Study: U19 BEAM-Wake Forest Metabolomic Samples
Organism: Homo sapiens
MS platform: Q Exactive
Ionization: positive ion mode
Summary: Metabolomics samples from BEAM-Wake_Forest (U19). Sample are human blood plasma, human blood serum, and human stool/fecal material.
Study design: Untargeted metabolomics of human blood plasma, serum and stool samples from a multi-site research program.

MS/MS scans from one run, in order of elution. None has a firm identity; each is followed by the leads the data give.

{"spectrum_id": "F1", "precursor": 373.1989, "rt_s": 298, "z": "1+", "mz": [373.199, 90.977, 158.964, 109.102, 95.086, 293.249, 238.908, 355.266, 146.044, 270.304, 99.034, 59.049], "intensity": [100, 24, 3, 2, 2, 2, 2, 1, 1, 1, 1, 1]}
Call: Ion formula probably C20H30NaO5+. Another ion of the same compound would help confirm this.

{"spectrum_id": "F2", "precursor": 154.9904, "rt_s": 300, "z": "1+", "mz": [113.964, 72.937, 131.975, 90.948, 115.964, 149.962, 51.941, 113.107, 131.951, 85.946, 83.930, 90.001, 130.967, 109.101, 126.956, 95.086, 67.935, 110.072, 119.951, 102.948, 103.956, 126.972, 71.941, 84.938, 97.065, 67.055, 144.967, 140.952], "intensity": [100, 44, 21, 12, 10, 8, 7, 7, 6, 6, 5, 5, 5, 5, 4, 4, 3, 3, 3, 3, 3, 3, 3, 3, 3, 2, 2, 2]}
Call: Reads as inorganic or metal-containing ion. Estimated probability 0.80.

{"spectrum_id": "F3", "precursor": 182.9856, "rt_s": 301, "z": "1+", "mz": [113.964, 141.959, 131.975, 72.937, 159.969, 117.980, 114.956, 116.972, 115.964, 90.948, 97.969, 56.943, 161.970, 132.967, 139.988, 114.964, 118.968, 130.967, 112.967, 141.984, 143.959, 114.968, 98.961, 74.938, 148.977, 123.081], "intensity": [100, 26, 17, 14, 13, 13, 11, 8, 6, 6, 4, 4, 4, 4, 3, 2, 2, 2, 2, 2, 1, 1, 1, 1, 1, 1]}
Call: Reads as inorganic or metal-containing ion. Estimated probability 0.80.

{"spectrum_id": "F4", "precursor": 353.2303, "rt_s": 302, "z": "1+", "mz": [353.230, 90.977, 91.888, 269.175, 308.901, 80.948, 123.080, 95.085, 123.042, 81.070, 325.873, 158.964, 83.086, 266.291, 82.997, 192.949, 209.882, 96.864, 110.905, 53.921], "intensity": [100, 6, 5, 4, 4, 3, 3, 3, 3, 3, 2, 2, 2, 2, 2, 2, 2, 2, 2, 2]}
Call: Ion formula probably C18H34NaO5+. Another ion of the same compound would help confirm this.

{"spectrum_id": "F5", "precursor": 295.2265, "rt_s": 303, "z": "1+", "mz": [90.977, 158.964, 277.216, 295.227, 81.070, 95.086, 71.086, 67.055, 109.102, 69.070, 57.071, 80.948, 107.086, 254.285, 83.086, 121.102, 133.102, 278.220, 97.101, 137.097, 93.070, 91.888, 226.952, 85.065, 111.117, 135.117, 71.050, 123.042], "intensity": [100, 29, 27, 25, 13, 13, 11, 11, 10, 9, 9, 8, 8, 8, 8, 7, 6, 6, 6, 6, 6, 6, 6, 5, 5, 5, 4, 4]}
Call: Losses from the precursor: H2O to 277.216. Likely formula C18H30O3 ([M+H]+, ion C18H31O3+). Much of the strong signal is not assigned to this ion.

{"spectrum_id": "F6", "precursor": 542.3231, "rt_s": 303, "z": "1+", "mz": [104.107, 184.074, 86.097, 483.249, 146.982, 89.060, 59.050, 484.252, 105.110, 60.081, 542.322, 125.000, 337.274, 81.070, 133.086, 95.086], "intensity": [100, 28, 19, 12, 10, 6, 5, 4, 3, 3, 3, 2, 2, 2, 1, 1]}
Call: Likely the lipid LPC 20:5 (C28H48NO7P, [M+H]+). Estimated probability 0.75.

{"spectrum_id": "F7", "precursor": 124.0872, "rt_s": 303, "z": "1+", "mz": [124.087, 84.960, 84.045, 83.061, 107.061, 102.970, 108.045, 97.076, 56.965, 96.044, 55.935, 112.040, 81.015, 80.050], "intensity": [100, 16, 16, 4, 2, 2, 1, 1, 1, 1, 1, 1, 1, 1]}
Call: Losses from the precursor: NH3 to 107.061. Ion formula probably C6H10N3+. The call may need more than this one scan.

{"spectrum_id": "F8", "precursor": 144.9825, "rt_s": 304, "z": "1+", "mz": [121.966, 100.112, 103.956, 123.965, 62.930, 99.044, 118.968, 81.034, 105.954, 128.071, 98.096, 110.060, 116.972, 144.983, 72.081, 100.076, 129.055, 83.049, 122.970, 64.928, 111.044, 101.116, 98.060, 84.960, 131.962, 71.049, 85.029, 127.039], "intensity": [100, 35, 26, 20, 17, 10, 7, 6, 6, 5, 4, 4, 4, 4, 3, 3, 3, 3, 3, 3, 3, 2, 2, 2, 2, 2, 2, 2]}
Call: Reads as inorganic or metal-containing ion. This scan alone may not settle the call. Estimated probability 0.78.
